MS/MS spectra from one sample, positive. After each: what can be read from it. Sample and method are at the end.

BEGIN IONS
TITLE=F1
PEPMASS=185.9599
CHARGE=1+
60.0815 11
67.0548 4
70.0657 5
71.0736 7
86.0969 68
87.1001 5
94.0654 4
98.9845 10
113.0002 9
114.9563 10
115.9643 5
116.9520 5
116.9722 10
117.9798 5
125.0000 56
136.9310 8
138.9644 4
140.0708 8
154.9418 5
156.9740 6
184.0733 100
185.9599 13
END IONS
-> Likely inorganic or metal-containing ion. This scan alone may not settle the call. Confidence 0.78. Eluted at 0.3 min.

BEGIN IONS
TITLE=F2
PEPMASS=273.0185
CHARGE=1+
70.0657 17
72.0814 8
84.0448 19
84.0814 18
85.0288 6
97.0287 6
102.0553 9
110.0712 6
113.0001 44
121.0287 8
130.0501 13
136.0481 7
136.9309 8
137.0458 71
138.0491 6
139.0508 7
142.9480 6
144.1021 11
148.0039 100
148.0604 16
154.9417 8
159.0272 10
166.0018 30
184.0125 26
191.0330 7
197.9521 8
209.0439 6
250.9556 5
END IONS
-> Likely Taurine, NCCS(=O)(=O)O (C2H7NO3S, [2M+Na]+). Another ion of the same compound would help confirm this. Confidence 0.84. Eluted at 0.3 min.
Peak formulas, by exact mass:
  148.0039 C2H7NNaO3S+ (C2H7NO3S lost)
  142.9480 CH3O4S2+ (C3H11N2NaO2 lost)
  137.0458 C4H9O5+ (H5N2NaOS2 lost)
  102.0553 C4H8NO2+ (H6NNaO4S2 lost)
  85.0288 C4H5O2+ (H9N2NaO4S2 lost)
  84.0448 C4H6NO+ (H8NNaO5S2 lost)
  72.0814 C4H10N+
  70.0657 C4H8N+

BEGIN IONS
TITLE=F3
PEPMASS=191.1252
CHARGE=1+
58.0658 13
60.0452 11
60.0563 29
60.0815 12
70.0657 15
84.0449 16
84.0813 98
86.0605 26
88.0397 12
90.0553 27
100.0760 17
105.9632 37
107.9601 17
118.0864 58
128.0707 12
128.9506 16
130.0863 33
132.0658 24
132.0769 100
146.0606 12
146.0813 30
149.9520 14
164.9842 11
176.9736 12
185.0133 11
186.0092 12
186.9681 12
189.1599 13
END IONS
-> Low-mass fragments fit 146.0813 C6H12NO3+, 132.0658 C5H10NO3+, 118.0864 C5H12NO2+. Eluted at 0.3 min.

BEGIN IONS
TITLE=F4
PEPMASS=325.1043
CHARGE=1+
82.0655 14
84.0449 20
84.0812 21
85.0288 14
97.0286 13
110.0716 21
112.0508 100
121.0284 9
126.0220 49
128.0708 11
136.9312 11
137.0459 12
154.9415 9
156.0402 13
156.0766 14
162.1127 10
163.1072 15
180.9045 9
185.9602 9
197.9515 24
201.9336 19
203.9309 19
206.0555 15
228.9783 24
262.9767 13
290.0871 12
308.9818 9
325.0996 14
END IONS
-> Candidate ion formulas, none certain: C15H13N6O3+ 0.09. Low-mass fragments fit 156.0766 C6H10N3O2+, 128.0708 C6H10NO2+, 112.0508 C4H6N3O+, 110.0716 C5H8N3+, 97.0286 C5H5O2+, 85.0288 C4H5O2+, 84.0812 C5H10N+, 84.0449 C4H6NO+, 82.0655 C5H8N+. Eluted at 0.3 min.

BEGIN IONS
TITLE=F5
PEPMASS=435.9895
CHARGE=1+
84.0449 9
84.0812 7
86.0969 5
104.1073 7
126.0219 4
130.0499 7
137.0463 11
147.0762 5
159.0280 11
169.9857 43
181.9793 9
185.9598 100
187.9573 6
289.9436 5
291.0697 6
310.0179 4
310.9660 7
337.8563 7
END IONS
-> Likely inorganic or metal-containing ion. This scan alone may not settle the call. Confidence 0.78. Eluted at 0.3 min.

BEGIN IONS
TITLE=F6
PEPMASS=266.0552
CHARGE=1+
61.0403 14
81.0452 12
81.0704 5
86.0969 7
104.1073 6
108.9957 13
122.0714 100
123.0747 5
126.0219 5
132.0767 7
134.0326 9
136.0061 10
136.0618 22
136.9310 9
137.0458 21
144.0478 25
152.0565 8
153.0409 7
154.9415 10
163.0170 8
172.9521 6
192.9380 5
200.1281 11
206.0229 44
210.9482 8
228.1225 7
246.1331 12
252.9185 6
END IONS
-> Candidate ion formulas, none certain: C6H12N5O5S+ 0.27. Low-mass fragments fit 122.0714 C6H8N3+, 86.0969 C5H12N+, 81.0452 C4H5N2+. Eluted at 0.4 min.

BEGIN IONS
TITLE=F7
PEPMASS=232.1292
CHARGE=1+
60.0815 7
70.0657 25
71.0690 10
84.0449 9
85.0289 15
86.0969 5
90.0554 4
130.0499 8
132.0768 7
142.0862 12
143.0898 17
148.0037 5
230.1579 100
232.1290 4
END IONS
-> Best ion formula, uncertain: C9H18N3O4+. This spectrum alone may not be enough to confirm it. Some main peaks are unassigned, so the spectrum may be mixed. Eluted at 0.4 min.

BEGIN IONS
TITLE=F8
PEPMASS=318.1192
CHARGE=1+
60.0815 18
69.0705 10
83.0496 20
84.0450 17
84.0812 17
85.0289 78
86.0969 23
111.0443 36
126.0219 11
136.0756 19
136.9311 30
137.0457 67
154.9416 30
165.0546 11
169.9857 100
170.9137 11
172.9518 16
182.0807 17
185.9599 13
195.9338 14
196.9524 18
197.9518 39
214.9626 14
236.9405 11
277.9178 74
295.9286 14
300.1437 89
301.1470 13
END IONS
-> Low-mass fragments fit 111.0443 C6H7O2+, 86.0969 C5H12N+, 85.0289 C4H5O2+, 84.0812 C5H10N+, 84.0450 C4H6NO+, 83.0496 C5H7O+, 69.0705 C5H9+, 60.0815 C3H10N+. Eluted at 0.4 min.

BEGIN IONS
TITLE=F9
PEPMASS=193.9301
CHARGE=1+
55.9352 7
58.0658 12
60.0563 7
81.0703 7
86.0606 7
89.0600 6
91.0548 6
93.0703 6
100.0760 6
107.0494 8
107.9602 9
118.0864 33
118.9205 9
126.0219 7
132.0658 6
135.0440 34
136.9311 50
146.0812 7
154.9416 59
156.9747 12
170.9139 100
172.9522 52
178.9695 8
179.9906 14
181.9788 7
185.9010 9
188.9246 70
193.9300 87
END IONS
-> Reads as iron adduct ion (FeC3H5NO3Cl+). Confidence 0.82. Eluted at 0.4 min.

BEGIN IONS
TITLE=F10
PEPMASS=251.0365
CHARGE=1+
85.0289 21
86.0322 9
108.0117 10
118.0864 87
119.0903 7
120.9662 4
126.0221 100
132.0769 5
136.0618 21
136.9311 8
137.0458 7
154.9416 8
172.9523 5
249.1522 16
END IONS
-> Likely Taurine, NCCS(=O)(=O)O (C2H7NO3S, [2M+H]+). Another ion of the same compound would help confirm this. Confidence 0.74. Eluted at 0.4 min.
Peak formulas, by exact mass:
  137.0458 C4H9O5+ (H6N2OS2 lost)
  136.0618 C4H10NO4+ (H5NO2S2 lost)
  126.0221 C2H8NO3S+ (C2H7NO3S lost)
  108.0117 C2H6NO2S+ (C2H9NO4S lost)
  85.0289 C4H5O2+ (H10N2O4S2 lost)

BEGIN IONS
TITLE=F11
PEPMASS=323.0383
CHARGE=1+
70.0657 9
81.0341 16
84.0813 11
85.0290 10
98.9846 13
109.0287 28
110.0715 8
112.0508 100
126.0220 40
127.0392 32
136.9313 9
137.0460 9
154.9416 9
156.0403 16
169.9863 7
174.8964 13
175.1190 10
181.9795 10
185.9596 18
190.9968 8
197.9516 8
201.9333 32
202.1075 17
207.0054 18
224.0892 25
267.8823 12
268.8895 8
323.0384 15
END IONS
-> Low-mass fragments fit 137.0460 C5H5N4O+, 127.0392 C6H7O3+, 112.0508 C4H6N3O+, 110.0715 C5H8N3+, 109.0287 C6H5O2+, 85.0290 C4H5O2+, 84.0813 C5H10N+, 81.0341 C5H5O+, 70.0657 C4H8N+. Eluted at 0.4 min.

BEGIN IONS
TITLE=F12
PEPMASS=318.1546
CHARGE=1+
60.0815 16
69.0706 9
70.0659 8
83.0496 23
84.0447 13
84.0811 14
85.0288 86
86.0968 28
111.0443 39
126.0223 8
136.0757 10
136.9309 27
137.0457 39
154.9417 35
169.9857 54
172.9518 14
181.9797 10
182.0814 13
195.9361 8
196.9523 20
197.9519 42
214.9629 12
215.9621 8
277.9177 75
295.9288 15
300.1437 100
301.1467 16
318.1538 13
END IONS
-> A weak lead: CAR 7:2;O3, C14H23NO7, [M+H]+. Confidence 0.50. Eluted at 0.4 min.
Peak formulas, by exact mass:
  318.1538 precursor
  300.1437 C14H22NO6+ (H2O lost)
  182.0814 C9H12NO3+ (C5H12O4 lost)
  137.0457 C4H9O5+ (C10H15NO2 lost)
  136.0757 C8H10NO+ (C6H14O6 lost)
  111.0443 C6H7O2+
  86.0968 C5H12N+
  85.0288 C4H5O2+
  84.0811 C5H10N+
  84.0447 C4H6NO+
  83.0496 C5H7O+
  70.0659 C4H8N+
  69.0706 C5H9+
  60.0815 C3H10N+

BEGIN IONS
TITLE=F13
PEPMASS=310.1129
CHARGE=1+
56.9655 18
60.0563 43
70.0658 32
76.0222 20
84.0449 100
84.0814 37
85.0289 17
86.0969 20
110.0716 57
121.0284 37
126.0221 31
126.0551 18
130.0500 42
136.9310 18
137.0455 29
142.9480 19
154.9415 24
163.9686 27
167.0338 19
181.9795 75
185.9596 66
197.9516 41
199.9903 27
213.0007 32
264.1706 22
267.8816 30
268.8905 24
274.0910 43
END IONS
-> [M+H]+ of C11H19NO9; a weak lead is N-acetylneuraminate, CC(=O)NC1C(O)CC(O)(C(=O)O)OC1C(O)C(O)CO or something close to it. Eluted at 0.4 min.

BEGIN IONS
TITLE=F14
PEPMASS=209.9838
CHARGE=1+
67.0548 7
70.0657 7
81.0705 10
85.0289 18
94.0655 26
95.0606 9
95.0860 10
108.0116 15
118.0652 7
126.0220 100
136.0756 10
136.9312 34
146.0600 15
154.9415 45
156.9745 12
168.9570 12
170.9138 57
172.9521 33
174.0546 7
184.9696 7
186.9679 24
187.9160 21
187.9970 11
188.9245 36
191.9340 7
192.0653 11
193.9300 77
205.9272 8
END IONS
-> No annotation. Eluted at 0.4 min.

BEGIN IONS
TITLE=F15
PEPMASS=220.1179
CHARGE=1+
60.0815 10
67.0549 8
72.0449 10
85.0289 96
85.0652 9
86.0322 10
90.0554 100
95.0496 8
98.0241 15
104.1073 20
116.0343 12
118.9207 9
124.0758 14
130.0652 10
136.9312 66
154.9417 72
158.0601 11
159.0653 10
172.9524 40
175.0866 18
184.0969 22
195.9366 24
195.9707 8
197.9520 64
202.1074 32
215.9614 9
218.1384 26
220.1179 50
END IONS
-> Likely pantothenic acid, CC(C)(CO)C(O)C(=O)NCCC(=O)O (C9H17NO5, [M+H]+). Confidence 0.85. Eluted at 0.4 min.
Peak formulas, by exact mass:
  220.1179 precursor
  202.1074 C9H16NO4+ (H2O lost)
  184.0969 C9H14NO3+ (2 H2O lost)
  159.0653 C7H11O4+ (C2H7NO lost)
  130.0652 C9H8N+ (H10O5 lost)
  124.0758 C7H10NO+ (C2H8O4 lost)
  116.0343 C4H6NO3+ from *C(=O)NCCC(=O)O
  104.1073 C5H14NO+ (C4H4O4 lost)
  98.0241 C4H4NO2+ (C5H14O3 lost)
  95.0496 C6H7O+ (C3H11NO4 lost)
  90.0554 C3H8NO2+ (C6H10O3 lost)
  85.0652 C5H9O+ (C4H9NO4 lost)
  85.0289 C4H5O2+ (C5H13NO3 lost)
  72.0449 C3H6NO+ (C6H12O4 lost)
  67.0549 C5H7+ (C4H11NO5 lost)
  60.0815 C3H10N+ (C6H8O5 lost)
Candidates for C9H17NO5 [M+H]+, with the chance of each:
  85% pantothenic acid, CC(C)(CO)C(O)C(=O)NCCC(=O)O
  15% none of these

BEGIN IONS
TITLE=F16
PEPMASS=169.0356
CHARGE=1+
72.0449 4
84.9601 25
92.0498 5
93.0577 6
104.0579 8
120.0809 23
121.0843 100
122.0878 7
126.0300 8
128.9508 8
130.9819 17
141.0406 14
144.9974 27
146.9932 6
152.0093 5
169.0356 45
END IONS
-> Best ion formula, uncertain: C5H5N4O3+. Some main peaks are unassigned, so the spectrum may be mixed. Eluted at 0.4 min.

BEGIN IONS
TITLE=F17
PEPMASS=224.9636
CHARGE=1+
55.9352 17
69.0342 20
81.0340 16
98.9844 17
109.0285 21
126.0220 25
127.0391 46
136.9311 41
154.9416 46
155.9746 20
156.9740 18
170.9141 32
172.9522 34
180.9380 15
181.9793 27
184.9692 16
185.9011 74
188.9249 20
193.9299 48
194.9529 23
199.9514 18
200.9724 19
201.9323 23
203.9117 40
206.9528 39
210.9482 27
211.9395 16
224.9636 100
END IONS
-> Likely inorganic or metal-containing ion. Confidence 0.80. Eluted at 0.4 min.

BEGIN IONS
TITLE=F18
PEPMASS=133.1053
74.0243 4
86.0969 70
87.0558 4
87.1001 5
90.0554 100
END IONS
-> Ion C6H14NO2+, likely [M+H]+ of C6H13NO2; structure open. What was isolated is the M+1 isotope of that ion. Confidence 0.92. Eluted at 0.4 min.

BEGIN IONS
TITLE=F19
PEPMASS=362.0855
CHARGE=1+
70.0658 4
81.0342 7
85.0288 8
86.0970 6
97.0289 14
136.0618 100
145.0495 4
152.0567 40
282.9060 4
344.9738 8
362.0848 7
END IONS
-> Ion C11H17N5O7P+, likely [M+H]+ of C11H16N5O7P; structure open. Confidence 0.95. Eluted at 0.4 min.
Peak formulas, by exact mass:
  362.0848 precursor
  145.0495 C6H9O4+
  97.0289 C5H5O2+
  86.0970 C5H12N+
  85.0288 C4H5O2+
  81.0342 C5H5O+
  70.0658 C4H8N+
Candidates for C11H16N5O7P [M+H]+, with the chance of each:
  30% COP(=O)(O)OCC1OC(n2cnc3c(N)ncnc32)C(O)C1O
  4% COP(=O)(O)OC1C(CO)OC(n2cnc3c(N)ncnc32)C1O
  66% none of these

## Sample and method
Source: Mus musculus
Mass spectrometer: Q Exactive
Material: heart slices
Method: C8 column, positive mode, Q Exactive
Extract: methanol-water (1:1)
Latitude and longitude as deposited: 35.19 N, 97.44 W
Dataset: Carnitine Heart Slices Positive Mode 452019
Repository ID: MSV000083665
